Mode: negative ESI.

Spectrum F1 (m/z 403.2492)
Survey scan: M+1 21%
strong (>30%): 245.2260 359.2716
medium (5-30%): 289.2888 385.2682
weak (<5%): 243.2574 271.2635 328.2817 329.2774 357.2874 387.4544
Best ion formula, uncertain: C24H35O5-. A better scan would help confirm this. Some main peaks are unassigned, so the spectrum may be mixed. Retention 5717 s. Energy setting: 35.

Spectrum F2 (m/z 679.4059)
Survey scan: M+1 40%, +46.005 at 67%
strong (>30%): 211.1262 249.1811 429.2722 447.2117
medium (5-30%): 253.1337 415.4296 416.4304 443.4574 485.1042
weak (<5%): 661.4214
Best ion formula, uncertain: C37H59O11-. A better scan would help confirm this. Some main peaks are unassigned, so the spectrum may be mixed. Retention 5719 s. Energy setting: 35.

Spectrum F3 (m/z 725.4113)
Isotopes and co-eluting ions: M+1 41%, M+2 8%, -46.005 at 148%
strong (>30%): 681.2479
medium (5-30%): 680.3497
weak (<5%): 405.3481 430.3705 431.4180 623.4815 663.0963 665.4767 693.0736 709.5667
Best ion formula, uncertain: C38H61O13-. A better scan would help confirm this. Some main peaks are unassigned, so the spectrum may be mixed. Retention 5719 s. Energy setting: 35.

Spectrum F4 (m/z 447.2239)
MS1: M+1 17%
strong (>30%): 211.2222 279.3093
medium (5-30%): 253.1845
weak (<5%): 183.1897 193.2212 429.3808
Best ion formula, uncertain: C21H35O10-. Some main peaks are unassigned, so the spectrum may be mixed. Retention 5720 s. Energy setting: 35.

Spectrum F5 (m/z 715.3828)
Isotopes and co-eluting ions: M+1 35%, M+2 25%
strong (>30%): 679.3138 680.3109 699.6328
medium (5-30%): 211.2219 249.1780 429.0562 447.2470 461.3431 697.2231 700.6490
Best ion formula, uncertain: C37H60ClO11-. Another ion of the same compound would help confirm this. Some main peaks are unassigned, so the spectrum may be mixed. Retention 5720 s. Energy setting: 35.

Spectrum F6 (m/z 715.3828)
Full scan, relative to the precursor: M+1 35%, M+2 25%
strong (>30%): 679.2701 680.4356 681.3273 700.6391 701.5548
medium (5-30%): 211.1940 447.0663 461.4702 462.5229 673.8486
Best ion formula, uncertain: C37H60ClO11-. Another ion of the same compound would help confirm this. Some main peaks are unassigned, so the spectrum may be mixed. Retention 5720 s. Energy setting: 35.

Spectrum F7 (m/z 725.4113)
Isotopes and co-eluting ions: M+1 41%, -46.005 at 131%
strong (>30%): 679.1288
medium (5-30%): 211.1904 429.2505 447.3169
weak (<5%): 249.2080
Best ion formula, uncertain: C38H61O13-. Some main peaks are unassigned, so the spectrum may be mixed. Retention 5722 s. Energy setting: 35.

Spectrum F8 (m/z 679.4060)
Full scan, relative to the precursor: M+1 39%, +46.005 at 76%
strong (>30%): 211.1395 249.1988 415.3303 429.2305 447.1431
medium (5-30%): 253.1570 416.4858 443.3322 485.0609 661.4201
Best ion formula, uncertain: C37H59O11-. A better scan would help confirm this. Some main peaks are unassigned, so the spectrum may be mixed. Retention 5722 s. Energy setting: 35.

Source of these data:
Listed for the study as a whole: Petroselinum crispum, blank sample
Instrument: LTQ-FT (Thermo Fisher Scientific)
This injection: organism: Petroselinum crispum; cultivar: Paramount; tissue: shoot; treatment: greenhouse grown
Data set: LC-MS analysis of parsley
